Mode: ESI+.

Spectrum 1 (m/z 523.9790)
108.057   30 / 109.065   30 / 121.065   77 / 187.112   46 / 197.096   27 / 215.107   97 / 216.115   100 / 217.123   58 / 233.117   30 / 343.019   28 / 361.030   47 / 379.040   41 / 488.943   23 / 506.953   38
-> Losses from the precursor: NH3 to 506.953, H2O + NH3 to 488.943. Candidate ion formulas, none certain: C16H19BrN3O8S2+, score 0.61. Under C16H19BrN3O8S2+: peaks explained: 215.107 C14H15O2+, 121.065 C8H9O+. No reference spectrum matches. RT 9.5 min.

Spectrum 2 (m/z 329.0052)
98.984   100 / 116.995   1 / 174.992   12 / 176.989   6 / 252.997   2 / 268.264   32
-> Tentative composition C9H19Cl3O4P+. What was isolated is the M+2 isotope of that ion. RT 9.5 min.

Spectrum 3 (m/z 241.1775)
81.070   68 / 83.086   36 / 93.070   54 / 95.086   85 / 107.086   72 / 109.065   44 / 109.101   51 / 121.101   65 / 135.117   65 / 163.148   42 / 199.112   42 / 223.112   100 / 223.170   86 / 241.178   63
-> The ion is C12H26NaO3+. This ion alone may not settle the call. RT 9.6 min.

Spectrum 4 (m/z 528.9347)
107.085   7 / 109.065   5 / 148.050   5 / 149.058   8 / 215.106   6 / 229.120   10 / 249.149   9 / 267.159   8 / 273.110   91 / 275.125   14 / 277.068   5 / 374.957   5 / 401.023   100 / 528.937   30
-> Low-mass fragments fit 109.065 C7H9O+, 107.085 C8H11+. No confident formula. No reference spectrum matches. RT 9.6 min.

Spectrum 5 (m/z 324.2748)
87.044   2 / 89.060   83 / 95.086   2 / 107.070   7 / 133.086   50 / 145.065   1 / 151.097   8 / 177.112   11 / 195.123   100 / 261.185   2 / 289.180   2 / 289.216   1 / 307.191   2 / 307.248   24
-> Losses from the precursor: NH3 to 307.248. Likely CCCCCCCCOCCOCCOCCOCCO (C16H34O5, [M+NH4]+). RT 9.6 min.
Chance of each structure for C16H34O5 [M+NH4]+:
CCCCCCCCOCCOCCOCCOCCO: 72%
none of these: 28%

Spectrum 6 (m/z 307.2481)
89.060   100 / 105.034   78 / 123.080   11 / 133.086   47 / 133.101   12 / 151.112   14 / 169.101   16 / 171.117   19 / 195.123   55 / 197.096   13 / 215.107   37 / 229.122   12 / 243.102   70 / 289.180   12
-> Likely formula C16H34O5 ([M+H]+, ion C16H35O5+). RT 9.6 min.

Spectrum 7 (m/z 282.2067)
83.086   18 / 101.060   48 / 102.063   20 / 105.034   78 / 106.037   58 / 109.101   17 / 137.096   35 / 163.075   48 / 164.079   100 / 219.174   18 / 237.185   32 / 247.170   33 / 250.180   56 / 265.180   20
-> Losses from the precursor: NH3 to 265.180, CH4O to 250.180, H2O + NH3 to 247.170, CH3NO to 237.185. Fragment formulas: 250.180 C15H24NO2+, 137.096 C9H13O+, 105.034 C7H5O+, 101.060 C5H9O2+. Tentative composition C16H28NO3+. RT 9.7 min.

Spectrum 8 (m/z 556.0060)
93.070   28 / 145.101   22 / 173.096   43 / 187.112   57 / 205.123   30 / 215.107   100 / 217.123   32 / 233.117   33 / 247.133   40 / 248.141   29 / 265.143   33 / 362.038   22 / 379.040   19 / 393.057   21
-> Low-mass fragments fit 145.101 C11H13+, 93.070 C7H9+. No confident formula. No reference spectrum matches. RT 9.7 min.

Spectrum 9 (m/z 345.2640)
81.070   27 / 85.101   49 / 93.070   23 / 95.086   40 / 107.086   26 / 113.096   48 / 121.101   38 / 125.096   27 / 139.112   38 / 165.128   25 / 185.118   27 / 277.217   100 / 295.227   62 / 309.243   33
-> Losses from the precursor: 2 H2O to 309.243. A weak lead: FA 18:1;O3 methyl ester, C19H36O5, [M+H]+. RT 9.7 min.

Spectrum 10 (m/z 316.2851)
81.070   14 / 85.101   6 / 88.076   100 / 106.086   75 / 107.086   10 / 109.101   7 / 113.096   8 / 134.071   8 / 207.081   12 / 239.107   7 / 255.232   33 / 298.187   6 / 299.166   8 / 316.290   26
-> Likely formula C18H37NO3 ([M+H]+, ion C18H38NO3+). Likely class: Fatty Acyls. RT 9.7 min.
Chance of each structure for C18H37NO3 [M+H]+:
N,N-bis(2-hydroxyethyl)tetradecanamide, CCCCCCCCCCCCCC(=O)N(CCO)CCO: 30%
none of these: 70%

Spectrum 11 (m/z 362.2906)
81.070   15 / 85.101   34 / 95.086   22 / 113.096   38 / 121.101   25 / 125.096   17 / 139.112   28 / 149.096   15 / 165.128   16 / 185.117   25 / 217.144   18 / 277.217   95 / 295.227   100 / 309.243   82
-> Fragment formulas: 309.243 C19H33O3+, 295.227 C18H31O3+, 277.217 C18H29O2+, 113.096 C7H13O+. A weak lead: FA 18:1;O3 methyl ester, C19H36O5, [M+NH4]+. RT 9.7 min.

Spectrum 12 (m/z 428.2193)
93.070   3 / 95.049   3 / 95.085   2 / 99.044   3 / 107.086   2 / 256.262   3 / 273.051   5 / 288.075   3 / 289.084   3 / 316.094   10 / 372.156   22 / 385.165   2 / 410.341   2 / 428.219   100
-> Likely metal adduct ion. RT 9.7 min.

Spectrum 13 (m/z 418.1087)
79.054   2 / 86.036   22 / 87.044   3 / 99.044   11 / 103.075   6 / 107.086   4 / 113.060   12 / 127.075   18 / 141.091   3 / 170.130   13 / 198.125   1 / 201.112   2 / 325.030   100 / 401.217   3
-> Low-mass fragments fit 127.075 C7H11O2+, 113.060 C6H9O2+, 103.075 C5H11O2+, 99.044 C5H7O2+. Candidate ion formulas, none certain: C11H26NNaO12P+, score 0.34. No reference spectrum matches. RT 9.7 min.

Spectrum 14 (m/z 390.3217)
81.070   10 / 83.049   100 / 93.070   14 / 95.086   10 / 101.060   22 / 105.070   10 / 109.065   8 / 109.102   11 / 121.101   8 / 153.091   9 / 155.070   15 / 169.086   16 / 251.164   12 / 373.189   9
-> Tentative composition C21H44NO5+. RT 9.7 min.

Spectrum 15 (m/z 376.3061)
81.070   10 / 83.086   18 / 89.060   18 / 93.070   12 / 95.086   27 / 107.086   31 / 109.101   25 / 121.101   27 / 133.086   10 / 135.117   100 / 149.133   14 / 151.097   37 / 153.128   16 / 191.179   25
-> Assigned ions: 151.097 C6H15O4+, 135.117 C10H15+. Likely formula C20H38O5 ([M+NH4]+, ion C20H42NO5+). RT 9.8 min.

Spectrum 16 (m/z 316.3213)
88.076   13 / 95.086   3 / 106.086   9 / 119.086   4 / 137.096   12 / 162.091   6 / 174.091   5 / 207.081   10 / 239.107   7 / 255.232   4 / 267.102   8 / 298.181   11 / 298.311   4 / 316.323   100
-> Losses from the precursor: H2O to 298.311. Tentative composition C19H42NO2+. A better scan would help confirm this. RT 9.8 min.

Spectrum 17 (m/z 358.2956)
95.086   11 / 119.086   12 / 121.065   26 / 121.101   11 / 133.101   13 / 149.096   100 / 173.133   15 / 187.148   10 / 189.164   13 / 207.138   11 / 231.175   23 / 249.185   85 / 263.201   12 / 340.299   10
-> The ion is C20H40NO4+. A better scan would help confirm this. RT 9.8 min.

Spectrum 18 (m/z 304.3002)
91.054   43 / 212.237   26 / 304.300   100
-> [M]+ of C21H38N: Benzododecinium, CCCCCCCCCCCC[N+](C)(C)Cc1ccccc1, or an isomer much like it. Likely class: Benzene and substituted derivatives. RT 9.8 min.
Chance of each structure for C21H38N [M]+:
Benzododecinium, CCCCCCCCCCCC[N+](C)(C)Cc1ccccc1: 97%
none of these: 3%

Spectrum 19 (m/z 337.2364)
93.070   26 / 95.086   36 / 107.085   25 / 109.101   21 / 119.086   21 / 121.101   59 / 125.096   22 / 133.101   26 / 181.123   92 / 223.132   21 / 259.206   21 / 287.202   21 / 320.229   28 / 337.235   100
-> Low-mass fragments fit 133.101 C10H13+, 125.096 C8H13O+, 121.101 C9H13+, 119.086 C9H11+, 109.101 C8H13+, 107.085 C8H11+, 95.086 C7H11+, 93.070 C7H9+. No confident formula. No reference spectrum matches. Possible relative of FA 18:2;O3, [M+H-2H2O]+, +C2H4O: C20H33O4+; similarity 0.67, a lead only. RT 9.8 min.

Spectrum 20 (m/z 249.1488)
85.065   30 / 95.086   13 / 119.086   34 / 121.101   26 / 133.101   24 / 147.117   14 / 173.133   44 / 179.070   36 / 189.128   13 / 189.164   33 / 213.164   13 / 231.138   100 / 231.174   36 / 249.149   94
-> Losses from the precursor: H2O to 231.138, C2H4O2 to 189.128. Fragment formulas: 231.138 C15H19O2+, 179.070 C10H11O3+, 173.133 C13H17+. Likely formula C15H20O3 ([M+H]+, ion C15H21O3+). RT 9.8 min.

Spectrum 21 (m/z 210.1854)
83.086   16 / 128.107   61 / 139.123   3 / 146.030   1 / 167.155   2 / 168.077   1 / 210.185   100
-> Likely formula C13H23NO ([M+H]+, ion C13H24NO+). RT 9.9 min.

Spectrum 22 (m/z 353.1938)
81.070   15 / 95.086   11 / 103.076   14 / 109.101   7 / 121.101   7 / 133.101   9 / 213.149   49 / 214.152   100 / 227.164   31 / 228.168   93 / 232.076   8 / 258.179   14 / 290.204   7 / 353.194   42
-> The ion is C17H30NaO6+. This ion alone may not settle the call. RT 9.9 min.

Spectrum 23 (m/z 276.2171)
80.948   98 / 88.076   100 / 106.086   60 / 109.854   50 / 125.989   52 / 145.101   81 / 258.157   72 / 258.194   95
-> The ion is C14H30NO4+. This ion alone may not settle the call. RT 9.9 min.

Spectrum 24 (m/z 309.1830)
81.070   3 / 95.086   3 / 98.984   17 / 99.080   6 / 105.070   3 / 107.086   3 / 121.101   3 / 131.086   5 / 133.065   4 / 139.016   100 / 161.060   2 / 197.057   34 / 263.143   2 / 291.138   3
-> Tentative composition C14H30O5P+. RT 9.9 min.

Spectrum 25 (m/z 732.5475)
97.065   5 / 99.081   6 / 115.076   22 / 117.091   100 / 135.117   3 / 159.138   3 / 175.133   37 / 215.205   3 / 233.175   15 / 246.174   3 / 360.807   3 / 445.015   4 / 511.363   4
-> Fragments: 233.175 C12H25O4+, 175.133 C9H19O3+, 117.091 C6H13O2+, 115.076 C6H11O2+. Likely PPG (12), CC(O)COC(C)COC(C)COC(C)COC(C)COC(C)COC(C)COC(C)COC(C)COC(C)COC(C)COC(C)CO (C36H74O13, [M+NH4]+). Likely class: Organooxygen compounds. RT 9.9 min.
Chance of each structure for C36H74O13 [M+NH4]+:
PPG (12), CC(O)COC(C)COC(C)COC(C)COC(C)COC(C)COC(C)COC(C)COC(C)COC(C)COC(C)COC(C)CO: 88%
none of these: 12%

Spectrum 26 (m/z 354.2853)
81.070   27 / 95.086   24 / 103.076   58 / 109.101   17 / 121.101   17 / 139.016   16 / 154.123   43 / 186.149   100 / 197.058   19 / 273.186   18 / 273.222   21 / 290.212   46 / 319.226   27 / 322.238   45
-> Tentative composition C17H40NO6+. A better scan would help confirm this. RT 10.0 min.

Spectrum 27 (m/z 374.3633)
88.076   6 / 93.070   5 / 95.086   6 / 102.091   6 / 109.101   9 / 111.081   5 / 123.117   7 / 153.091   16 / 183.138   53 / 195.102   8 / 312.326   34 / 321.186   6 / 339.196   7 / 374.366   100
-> Candidate ion formulas, none certain: C22H48NO3+, score 0.61. Under C22H48NO3+: fragment formulas: 312.326 C20H42NO+, 183.138 C11H19O2+, 123.117 C9H15+, 109.101 C8H13+. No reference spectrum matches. RT 10.0 min.

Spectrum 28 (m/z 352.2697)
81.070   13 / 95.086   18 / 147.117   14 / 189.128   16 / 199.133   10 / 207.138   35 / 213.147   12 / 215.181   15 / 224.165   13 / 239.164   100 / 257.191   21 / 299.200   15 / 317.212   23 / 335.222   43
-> Tentative composition C17H38NO6+. This ion alone may not settle the call. RT 10.0 min.

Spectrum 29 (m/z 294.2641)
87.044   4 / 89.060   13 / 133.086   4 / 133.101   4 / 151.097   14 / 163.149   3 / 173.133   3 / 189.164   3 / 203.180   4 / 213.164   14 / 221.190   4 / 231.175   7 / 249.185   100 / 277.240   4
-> Likely formula C15H32O4 ([M+NH4]+, ion C15H36NO4+). Much of the strong signal is not assigned to this ion. RT 10.0 min.

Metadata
Source given for the study: environmental samples
MS platform: Q Exactive
This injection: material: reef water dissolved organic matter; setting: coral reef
Title: Moorea2021 Diel PearlJam Recharge
Keywords: Coral reefs, DOM
